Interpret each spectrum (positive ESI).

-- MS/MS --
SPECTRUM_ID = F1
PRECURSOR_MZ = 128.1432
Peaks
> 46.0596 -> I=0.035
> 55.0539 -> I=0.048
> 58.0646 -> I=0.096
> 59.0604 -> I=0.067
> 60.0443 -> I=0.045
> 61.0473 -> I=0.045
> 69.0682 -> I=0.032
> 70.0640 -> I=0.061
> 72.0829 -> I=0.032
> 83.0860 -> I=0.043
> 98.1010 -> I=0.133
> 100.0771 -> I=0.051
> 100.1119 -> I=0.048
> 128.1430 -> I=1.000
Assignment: C8H18N+; most likely C8H17N as [M+H]+. No structure assigned. tR 12.8 min.

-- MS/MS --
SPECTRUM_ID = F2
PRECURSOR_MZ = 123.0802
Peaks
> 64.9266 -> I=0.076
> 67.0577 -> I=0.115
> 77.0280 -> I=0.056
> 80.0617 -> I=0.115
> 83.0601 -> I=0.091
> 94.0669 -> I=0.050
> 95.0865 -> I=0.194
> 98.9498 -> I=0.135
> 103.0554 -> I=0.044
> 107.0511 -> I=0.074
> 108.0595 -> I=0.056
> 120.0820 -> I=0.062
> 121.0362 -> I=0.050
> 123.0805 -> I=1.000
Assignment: Mass differences fit CO to 95.0865. Fragments with one fitting formula: 95.0865 C7H11+, 83.0601 C4H7N2+. tR 12.8 min.

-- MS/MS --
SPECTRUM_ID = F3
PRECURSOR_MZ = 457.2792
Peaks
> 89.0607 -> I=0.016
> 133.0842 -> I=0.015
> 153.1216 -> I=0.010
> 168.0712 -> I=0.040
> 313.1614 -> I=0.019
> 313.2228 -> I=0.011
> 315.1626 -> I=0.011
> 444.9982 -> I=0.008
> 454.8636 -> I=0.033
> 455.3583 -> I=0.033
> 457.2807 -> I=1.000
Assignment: Ion formula probably C22H42NaO8+. This scan alone may not settle the call. tR 12.8 min.

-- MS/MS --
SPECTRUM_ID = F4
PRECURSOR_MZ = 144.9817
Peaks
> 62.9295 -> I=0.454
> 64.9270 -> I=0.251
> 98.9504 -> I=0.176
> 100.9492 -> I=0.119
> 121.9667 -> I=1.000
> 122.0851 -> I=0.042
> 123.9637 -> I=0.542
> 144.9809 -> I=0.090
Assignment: Likely inorganic or metal-containing ion. tR 12.7 min.

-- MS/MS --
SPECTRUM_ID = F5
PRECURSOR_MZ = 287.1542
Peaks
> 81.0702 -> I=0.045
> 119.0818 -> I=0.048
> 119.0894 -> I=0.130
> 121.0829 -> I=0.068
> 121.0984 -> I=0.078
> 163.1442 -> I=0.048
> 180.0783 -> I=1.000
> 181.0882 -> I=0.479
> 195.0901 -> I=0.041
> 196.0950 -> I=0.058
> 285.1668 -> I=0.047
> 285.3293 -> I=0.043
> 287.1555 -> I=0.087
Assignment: Ion formula probably C20H19N2+. This scan alone may not settle the call. Some main peaks are unassigned, so the spectrum may be mixed. tR 12.7 min.

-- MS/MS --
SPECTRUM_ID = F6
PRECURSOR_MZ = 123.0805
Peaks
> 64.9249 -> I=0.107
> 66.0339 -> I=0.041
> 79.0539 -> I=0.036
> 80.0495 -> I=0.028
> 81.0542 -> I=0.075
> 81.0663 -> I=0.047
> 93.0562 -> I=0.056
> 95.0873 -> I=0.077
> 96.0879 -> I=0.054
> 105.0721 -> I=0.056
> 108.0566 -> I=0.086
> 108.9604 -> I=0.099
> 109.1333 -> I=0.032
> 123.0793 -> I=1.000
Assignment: Ion formula probably C8H11O+. tR 12.8 min.

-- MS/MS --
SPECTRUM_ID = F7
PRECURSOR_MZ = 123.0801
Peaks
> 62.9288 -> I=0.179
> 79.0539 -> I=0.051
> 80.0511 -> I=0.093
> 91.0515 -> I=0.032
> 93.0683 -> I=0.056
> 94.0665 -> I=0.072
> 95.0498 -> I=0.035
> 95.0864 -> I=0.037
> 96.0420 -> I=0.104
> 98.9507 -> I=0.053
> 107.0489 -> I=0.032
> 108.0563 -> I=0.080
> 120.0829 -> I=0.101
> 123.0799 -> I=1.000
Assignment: Ion formula probably C8H11O+. tR 12.8 min.

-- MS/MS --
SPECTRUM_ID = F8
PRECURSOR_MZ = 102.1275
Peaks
> 46.0648 -> I=0.101 C2H8N+ loss of C4H8
> 58.0650 -> I=0.516 C3H8N+ loss of C3H8
> 59.0603 -> I=0.170
> 60.0632 -> I=0.024
> 72.0805 -> I=0.046 C4H10N+ loss of C2H6
> 74.0966 -> I=0.183 C4H12N+ loss of C2H4
> 102.1274 -> I=1.000 C6H16N+ (precursor)
Assignment: [M+H]+ of C6H15N, probably Triethylamine, CCN(CC)CC. Likely class: Organonitrogen compounds. tR 12.7 min.
Ranked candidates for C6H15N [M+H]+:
Triethylamine, CCN(CC)CC (82%)
none of these (18%)

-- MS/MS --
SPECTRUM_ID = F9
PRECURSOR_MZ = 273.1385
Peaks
> 106.0654 -> I=0.196 C7H8N+
> 156.0891 -> I=0.065
> 161.1310 -> I=0.099
> 167.0725 -> I=0.288 C12H9N+•
> 169.0993 -> I=0.069
> 180.0806 -> I=1.000 C13H10N+ loss of C6H7N
> 181.0865 -> I=0.535
> 181.8012 -> I=0.063
> 182.0900 -> I=0.112
> 182.1044 -> I=0.107
> 194.0999 -> I=0.086
> 259.1164 -> I=0.080
> 271.1877 -> I=0.101
> 273.1397 -> I=0.432 C19H17N2+ (precursor)
Assignment: C19H17N2+; most likely C19H16N2 as [M+H]+. No structure assigned. This scan alone may not settle the call. tR 12.8 min.

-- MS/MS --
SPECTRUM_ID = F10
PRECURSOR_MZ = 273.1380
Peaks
> 95.0858 -> I=0.048 C7H11+
> 102.0946 -> I=0.048
> 106.0646 -> I=0.067 C7H8N+
> 154.0642 -> I=0.049 C11H8N+
> 167.0723 -> I=0.435 C12H9N+•
> 180.0795 -> I=1.000 C13H10N+ loss of C6H7N
> 181.0863 -> I=0.323
> 182.0827 -> I=0.051
> 182.0932 -> I=0.059
> 182.1059 -> I=0.100
> 197.1248 -> I=0.065
> 271.1293 -> I=0.048
> 271.2391 -> I=0.061
> 273.1375 -> I=0.161 C19H17N2+ (precursor)
Assignment: C19H17N2+; most likely C19H16N2 as [M+H]+. No structure assigned. This scan alone may not settle the call. tR 12.7 min.

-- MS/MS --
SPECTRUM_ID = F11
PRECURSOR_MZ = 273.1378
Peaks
> 80.0575 -> I=0.061
> 106.0637 -> I=0.112
> 145.1024 -> I=0.070
> 149.1331 -> I=0.073
> 166.0624 -> I=0.058
> 167.0737 -> I=0.370 C12H9N+•
> 168.0764 -> I=0.061
> 180.0801 -> I=1.000 C13H10N+ loss of C6H7N
> 181.0860 -> I=0.550
> 181.0951 -> I=0.255
> 254.2183 -> I=0.056
> 271.1219 -> I=0.129
> 271.1951 -> I=0.066
> 273.1362 -> I=0.321 C19H17N2+ (precursor)
Assignment: C19H17N2+; most likely C19H16N2 as [M+H]+. No structure assigned. tR 12.8 min.

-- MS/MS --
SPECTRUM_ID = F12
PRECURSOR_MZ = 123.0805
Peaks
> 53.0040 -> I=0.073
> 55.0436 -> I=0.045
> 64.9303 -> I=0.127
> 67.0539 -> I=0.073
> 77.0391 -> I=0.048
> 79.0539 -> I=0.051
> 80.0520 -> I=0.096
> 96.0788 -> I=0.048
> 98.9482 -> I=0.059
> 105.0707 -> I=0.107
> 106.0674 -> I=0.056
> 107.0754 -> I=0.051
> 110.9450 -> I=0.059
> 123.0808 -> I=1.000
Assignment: Mass differences fit H2O to 105.0707, C2H6O to 77.0391. Fragments with one fitting formula: 105.0707 C8H9+, 79.0539 C6H7+, 77.0391 C6H5+, 67.0539 C5H7+. tR 12.8 min.

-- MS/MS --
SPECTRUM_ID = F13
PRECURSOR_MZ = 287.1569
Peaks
> 105.0683 -> I=0.076
> 107.0742 -> I=0.045
> 119.0871 -> I=0.156
> 145.1066 -> I=0.072
> 180.0826 -> I=1.000 C10H14NS+
> 181.0233 -> I=0.053
> 181.0884 -> I=0.439
> 187.1462 -> I=0.066
> 187.1570 -> I=0.062
> 191.1841 -> I=0.101
> 194.0924 -> I=0.060
> 195.0934 -> I=0.060 C10H15N2S+ loss of C7H8
> 197.0898 -> I=0.053
> 285.1406 -> I=0.051
Assignment: C17H23N2S+; most likely C17H22N2S as [M+H]+. No structure assigned. tR 12.8 min.
Ranked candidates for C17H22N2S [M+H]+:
CSCC1CC2c3cccc4[nH]cc(c34)CC2N(C)C1 (10%)
none of these (90%)

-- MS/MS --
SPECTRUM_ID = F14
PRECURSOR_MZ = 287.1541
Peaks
> 69.0712 -> I=0.059
> 81.0711 -> I=0.067
> 91.0550 -> I=0.040 C7H7+
> 105.0684 -> I=0.043
> 121.1058 -> I=0.112
> 131.0917 -> I=0.133
> 175.1471 -> I=0.045
> 180.0812 -> I=1.000 C13H10N+
> 181.0882 -> I=0.438 C13H11N+•
> 182.0926 -> I=0.096
> 196.0985 -> I=0.040
> 271.1349 -> I=0.063
Assignment: Ion formula probably C20H19N2+. tR 12.8 min.

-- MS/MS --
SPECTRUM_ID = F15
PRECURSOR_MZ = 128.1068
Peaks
> 55.0530 -> I=0.212 C4H7+ loss of C3H7NO
> 58.0649 -> I=1.000 C3H8N+ loss of C4H6O
> 59.0600 -> I=0.197
> 60.0164 -> I=0.078
> 60.0445 -> I=0.430 C2H6NO+ loss of C5H8
> 69.0713 -> I=0.238
> 70.0675 -> I=0.078
> 72.0794 -> I=0.078
> 84.0822 -> I=0.098
> 85.0759 -> I=0.140
> 98.0983 -> I=0.114
> 100.1115 -> I=0.088 C6H14N+ loss of CO
> 110.0854 -> I=0.088
> 128.1100 -> I=0.326
Assignment: Composition C7H14NO+; not identified further. This scan alone may not settle the call. tR 12.8 min.

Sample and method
Organism: Dictyotales
Mass spectrometer: UHPLC-ESI-MS qTof
Preparation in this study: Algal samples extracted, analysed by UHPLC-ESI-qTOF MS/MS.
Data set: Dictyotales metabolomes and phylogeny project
